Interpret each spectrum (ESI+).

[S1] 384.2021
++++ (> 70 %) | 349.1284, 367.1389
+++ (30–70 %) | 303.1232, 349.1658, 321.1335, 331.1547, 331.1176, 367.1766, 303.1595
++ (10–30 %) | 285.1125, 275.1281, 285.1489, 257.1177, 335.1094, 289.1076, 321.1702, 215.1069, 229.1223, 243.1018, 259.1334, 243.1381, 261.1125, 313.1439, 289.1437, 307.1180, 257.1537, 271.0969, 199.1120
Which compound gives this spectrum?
Likely formula C19H26O7 ([M+NH4]+, ion C19H30NO7+). tR 5.0 min.
Peak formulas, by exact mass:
199.1120 C14H15O+
243.1381 C16H19O2+
257.1177 C16H17O3+
257.1537 C17H21O2+
259.1334 C16H19O3+
271.0969 C16H15O4+
275.1281 C16H19O4+
285.1125 C17H17O4+ (C2H13NO3 lost)
285.1489 C18H21O3+ (CH9NO4 lost)
289.1076 C16H17O5+ (C3H13NO2 lost)
289.1437 C17H21O4+ (C2H9NO3 lost)
303.1232 C17H19O5+ (C2H11NO2 lost)
303.1595 C18H23O4+ (CH7NO3 lost)
307.1180 C16H19O6+ (C3H11NO lost)
313.1439 C19H21O4+ (H9NO3 lost)
321.1335 C17H21O6+ (C2H9NO lost)
321.1702 C18H25O5+ (CH5NO2 lost)
331.1547 C19H23O5+ (2 H2O + NH3 lost)
349.1658 C19H25O6+ (H2O + NH3 lost)
367.1766 C19H27O7+ (NH3 lost)

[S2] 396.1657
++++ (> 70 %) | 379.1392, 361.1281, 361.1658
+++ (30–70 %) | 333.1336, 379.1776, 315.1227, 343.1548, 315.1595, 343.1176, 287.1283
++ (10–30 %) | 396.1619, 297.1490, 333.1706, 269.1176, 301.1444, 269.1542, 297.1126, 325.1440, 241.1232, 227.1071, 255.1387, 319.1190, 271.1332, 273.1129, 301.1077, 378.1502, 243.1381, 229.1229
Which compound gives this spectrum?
Likely formula C19H22O8 ([M+NH4]+, ion C19H26NO8+). tR 5.0 min.
Peak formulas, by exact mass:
227.1071 C15H15O2+
229.1229 C15H17O2+
241.1232 C16H17O2+
243.1381 C16H19O2+
255.1387 C17H19O2+
269.1176 C17H17O3+
269.1542 C18H21O2+
271.1332 C17H19O3+
273.1129 C16H17O4+
287.1283 C17H19O4+
297.1126 C18H17O4+ (CH9NO4 lost)
301.1077 C17H17O5+ (C2H9NO3 lost)
301.1444 C18H21O4+ (CH5NO4 lost)
315.1227 C18H19O5+ (CH7NO3 lost)
319.1190 C17H19O6+ (C2H7NO2 lost)
333.1336 C18H21O6+ (CH5NO2 lost)
343.1176 C19H19O6+ (2 H2O + NH3 lost)
361.1281 C19H21O7+ (H2O + NH3 lost)
379.1392 C19H23O8+ (NH3 lost)
396.1619 C19H26NO8+ precursor

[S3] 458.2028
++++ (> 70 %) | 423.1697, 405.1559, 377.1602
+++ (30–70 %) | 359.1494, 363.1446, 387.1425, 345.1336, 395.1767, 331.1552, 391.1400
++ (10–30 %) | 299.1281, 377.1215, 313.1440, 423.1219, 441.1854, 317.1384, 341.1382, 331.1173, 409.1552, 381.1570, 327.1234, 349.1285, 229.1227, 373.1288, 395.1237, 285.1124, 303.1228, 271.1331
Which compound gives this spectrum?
Likely formula C21H28O10 ([M+NH4]+, ion C21H32NO10+). tR 5.0 min.
Peak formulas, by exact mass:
229.1227 C15H17O2+
299.1281 C18H19O4+
313.1440 C19H21O4+
317.1384 C18H21O5+
327.1234 C19H19O5+
331.1173 C18H19O6+
331.1552 C19H23O5+
341.1382 C20H21O5+
345.1336 C19H21O6+
349.1285 C18H21O7+
359.1494 C20H23O6+ (CH9NO4 lost)
363.1446 C19H23O7+ (C2H9NO3 lost)
373.1288 C20H21O7+ (CH11NO3 lost)
377.1602 C20H25O7+ (CH7NO3 lost)
391.1400 C20H23O8+ (CH9NO2 lost)
405.1559 C21H25O8+ (2 H2O + NH3 lost)

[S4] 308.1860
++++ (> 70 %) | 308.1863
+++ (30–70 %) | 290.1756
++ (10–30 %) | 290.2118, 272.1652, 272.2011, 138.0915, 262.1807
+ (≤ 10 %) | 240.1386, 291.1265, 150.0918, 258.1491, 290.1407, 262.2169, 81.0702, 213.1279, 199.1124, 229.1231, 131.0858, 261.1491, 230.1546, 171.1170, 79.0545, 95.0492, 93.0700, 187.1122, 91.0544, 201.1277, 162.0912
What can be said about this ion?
Likely formula C17H25NO4 ([M+H]+, ion C17H26NO4+). tR 5.1 min.
Peak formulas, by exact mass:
79.0545 C6H7+
81.0702 C6H9+
91.0544 C7H7+
93.0700 C7H9+
95.0492 C6H7O+
131.0858 C10H11+
138.0915 C8H12NO+
150.0918 C9H12NO+
162.0912 C10H12NO+
171.1170 C13H15+
187.1122 C13H15O+
199.1124 C14H15O+
201.1277 C14H17O+
213.1279 C15H17O+ (C2H9NO3 lost)
229.1231 C15H17O2+ (C2H9NO2 lost)
230.1546 C15H20NO+ (C2H6O3 lost)
240.1386 C16H18NO+ (CH8O3 lost)
258.1491 C16H20NO2+ (CH6O2 lost)
261.1491 C16H21O3+ (CH5NO lost)
262.1807 C16H24NO2+ (CH2O2 lost)
272.1652 C17H22NO2+ (2 H2O lost)
290.1756 C17H24NO3+ (H2O lost)
308.1863 C17H26NO4+ precursor
Ranked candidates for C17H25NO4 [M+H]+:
CN1CCC23C4OC5C(O)CCC(CC1C2(O)CCC4=O)C53 (0.07)
COC1=C(C)CC2CC(O)C34OC3CCNCCCC24C1=O (in silico) (0.04)
none of these (0.89)

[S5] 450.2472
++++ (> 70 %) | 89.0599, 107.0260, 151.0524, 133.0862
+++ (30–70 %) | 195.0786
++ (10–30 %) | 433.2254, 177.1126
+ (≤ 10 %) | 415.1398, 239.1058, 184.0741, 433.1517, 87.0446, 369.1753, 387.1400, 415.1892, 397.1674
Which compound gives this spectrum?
[M+NH4]+ of C18H37ClO9, probably OCCOCCOCCOCCOCCOCCOCCOCCOCCCl. Likely class: Organooxygen compounds. tR 5.1 min.
Peak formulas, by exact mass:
87.0446 C4H7O2+
89.0599 C4H9O2+
107.0260 C4H8ClO+
133.0862 C6H13O3+
151.0524 C6H12ClO2+
177.1126 C8H17O4+
184.0741 C6H15ClNO3+
195.0786 C8H16ClO3+
239.1058 C10H20ClO4+
Ranked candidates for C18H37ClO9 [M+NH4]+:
OCCOCCOCCOCCOCCOCCOCCOCCOCCCl (0.76)
none of these (0.24)

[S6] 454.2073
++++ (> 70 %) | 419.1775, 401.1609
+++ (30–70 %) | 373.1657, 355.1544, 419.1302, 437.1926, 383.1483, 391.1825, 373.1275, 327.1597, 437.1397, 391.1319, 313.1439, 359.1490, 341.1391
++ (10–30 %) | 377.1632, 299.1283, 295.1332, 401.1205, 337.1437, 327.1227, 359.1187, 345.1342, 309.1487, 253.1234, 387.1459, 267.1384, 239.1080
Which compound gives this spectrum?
Likely formula C22H28O9 ([M+NH4]+, ion C22H32NO9+). Likely class: Prenol lipids. tR 5.2 min.
Peak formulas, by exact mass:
239.1080 C16H15O2+
295.1332 C19H19O3+
309.1487 C20H21O3+
313.1439 C19H21O4+
327.1227 C19H19O5+
327.1597 C20H23O4+
337.1437 C21H21O4+
341.1391 C20H21O5+
345.1342 C19H21O6+
355.1544 C21H23O5+ (CH9NO4 lost)
359.1490 C20H23O6+ (C2H9NO3 lost)
373.1657 C21H25O6+ (CH7NO3 lost)
401.1609 C22H25O7+ (2 H2O + NH3 lost)

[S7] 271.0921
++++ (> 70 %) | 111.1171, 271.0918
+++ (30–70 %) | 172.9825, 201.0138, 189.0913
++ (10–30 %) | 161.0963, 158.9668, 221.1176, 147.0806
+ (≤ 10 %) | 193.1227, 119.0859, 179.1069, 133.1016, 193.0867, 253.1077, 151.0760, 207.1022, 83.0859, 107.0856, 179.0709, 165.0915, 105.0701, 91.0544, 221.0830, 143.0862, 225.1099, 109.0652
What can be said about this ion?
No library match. Candidate ion formulas, none certain: C14H20ClOS+ 0.12. By mass alone: 119.0859 C9H11+, 83.0859 C6H11+. tR 5.2 min.

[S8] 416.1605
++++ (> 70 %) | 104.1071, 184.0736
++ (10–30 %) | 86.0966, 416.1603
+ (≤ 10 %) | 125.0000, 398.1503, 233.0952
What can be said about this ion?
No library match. Candidate ion formulas, none certain: C15H32NO8P2+ 0.20; C20H28NNaO5P+ 0.11. By mass alone: 104.1071 C5H14NO+, 86.0966 C5H12N+. Possible markers: 104.1071 (choline). tR 5.3 min.

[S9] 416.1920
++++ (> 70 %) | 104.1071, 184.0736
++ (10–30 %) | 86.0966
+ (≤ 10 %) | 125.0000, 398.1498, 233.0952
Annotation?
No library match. Candidate ion formulas, none certain: C19H30NO9+ 0.82. By mass alone: 104.1071 C5H14NO+, 86.0966 C5H12N+. Possible markers: 104.1071 (choline). tR 5.3 min.

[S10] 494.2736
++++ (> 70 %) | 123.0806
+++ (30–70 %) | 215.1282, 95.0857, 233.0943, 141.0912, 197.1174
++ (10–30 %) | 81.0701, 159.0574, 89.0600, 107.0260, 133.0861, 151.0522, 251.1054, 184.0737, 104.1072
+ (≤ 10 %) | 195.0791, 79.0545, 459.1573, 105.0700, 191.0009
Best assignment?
Tentatively OCCOCCOCCOCCOCCOCCOCCOCCOCCOCCCl (C20H41ClO10, [M+NH4]+). A better scan would help confirm this. tR 5.3 min.
Peak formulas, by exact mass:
79.0545 C6H7+
81.0701 C6H9+
89.0600 C4H9O2+
95.0857 C7H11+
105.0700 C8H9+
107.0260 C4H8ClO+
123.0806 C8H11O+
133.0861 C6H13O3+
141.0912 C8H13O2+
151.0522 C6H12ClO2+
159.0574 C8H12ClO+
184.0737 C6H15ClNO3+
195.0791 C8H16ClO3+
197.1174 C11H17O3+
215.1282 C11H19O4+
233.0943 C11H18ClO3+
251.1054 C11H20ClO4+
Ranked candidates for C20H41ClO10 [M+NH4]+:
OCCOCCOCCOCCOCCOCCOCCOCCOCCOCCCl (0.59)
none of these (0.41)

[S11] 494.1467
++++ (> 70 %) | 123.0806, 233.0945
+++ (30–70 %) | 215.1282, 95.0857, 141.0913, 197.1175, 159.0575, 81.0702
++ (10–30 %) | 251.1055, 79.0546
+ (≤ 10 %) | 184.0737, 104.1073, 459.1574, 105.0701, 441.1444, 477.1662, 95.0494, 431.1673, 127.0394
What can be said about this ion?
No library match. No confident formula. By mass alone: 141.0913 C8H13O2+, 123.0806 C8H11O+, 104.1073 C5H14NO+, 95.0857 C7H11+, 81.0702 C6H9+, 79.0546 C6H7+. tR 5.4 min.

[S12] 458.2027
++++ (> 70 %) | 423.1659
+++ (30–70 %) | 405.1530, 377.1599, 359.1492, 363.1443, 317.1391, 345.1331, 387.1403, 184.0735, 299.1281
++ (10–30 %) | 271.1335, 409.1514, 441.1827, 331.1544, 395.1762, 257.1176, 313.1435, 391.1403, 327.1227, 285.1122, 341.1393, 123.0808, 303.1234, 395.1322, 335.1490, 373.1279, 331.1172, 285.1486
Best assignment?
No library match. No confident formula. Precursor loses H2O + NH3 to 423.1659. By mass alone: 123.0808 C8H11O+. tR 5.4 min.

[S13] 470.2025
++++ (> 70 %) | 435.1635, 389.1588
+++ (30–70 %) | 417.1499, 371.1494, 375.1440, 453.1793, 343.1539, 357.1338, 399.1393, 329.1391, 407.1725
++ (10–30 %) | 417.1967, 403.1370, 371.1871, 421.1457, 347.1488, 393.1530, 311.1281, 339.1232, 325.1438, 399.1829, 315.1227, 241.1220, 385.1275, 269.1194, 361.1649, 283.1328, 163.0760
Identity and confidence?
Likely formula C22H28O10 ([M+NH4]+, ion C22H32NO10+). tR 5.4 min.

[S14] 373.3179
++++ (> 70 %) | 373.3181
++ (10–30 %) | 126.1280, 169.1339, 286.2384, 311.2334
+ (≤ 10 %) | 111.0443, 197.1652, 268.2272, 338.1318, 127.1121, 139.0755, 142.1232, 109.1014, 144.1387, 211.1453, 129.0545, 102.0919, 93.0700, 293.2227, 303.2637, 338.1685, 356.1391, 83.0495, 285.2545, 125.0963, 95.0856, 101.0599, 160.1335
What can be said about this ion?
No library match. Candidate ion formulas, none certain: C19H41N4O3+ 0.21. By mass alone: 169.1339 C9H17N2O+, 160.1335 C8H18NO2+, 144.1387 C8H18NO+, 142.1232 C8H16NO+, 139.0755 C8H11O2+, 129.0545 C6H9O3+, 127.1121 C8H15O+, 126.1280 C8H16N+, 125.0963 C8H13O+, 111.0443 C6H7O2+, 109.1014 C8H13+, 102.0919 C5H12NO+, 101.0599 C5H9O2+, 95.0856 C7H11+, 93.0700 C7H9+, 83.0495 C5H7O+. tR 5.5 min.

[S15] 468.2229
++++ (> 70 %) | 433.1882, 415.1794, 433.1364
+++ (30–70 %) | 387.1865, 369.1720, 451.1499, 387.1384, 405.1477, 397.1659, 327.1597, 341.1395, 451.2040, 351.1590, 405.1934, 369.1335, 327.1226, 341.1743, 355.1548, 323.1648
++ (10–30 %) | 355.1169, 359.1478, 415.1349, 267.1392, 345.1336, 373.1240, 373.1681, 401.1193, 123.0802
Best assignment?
Likely formula C23H30O9 ([M+NH4]+, ion C23H34NO9+). tR 5.5 min.

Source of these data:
Source given for the study: Ocean Environmental Samples
MS platform: Q Exactive
This injection: method: Q Exactive
Data set: 220420 EcoHABMBARI0421 EnvMetabOrbi
Tags: Ocean
